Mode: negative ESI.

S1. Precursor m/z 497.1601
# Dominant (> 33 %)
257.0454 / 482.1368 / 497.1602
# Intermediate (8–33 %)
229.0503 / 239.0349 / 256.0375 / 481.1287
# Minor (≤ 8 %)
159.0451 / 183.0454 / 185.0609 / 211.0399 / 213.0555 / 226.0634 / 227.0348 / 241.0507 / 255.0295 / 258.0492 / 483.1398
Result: Likely formula C30H26O7 ([M-H]-, ion C30H25O7-). Collision energy 27.5.

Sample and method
Study organism: Bletilla striata
Instrument: Q Exactive
Dataset: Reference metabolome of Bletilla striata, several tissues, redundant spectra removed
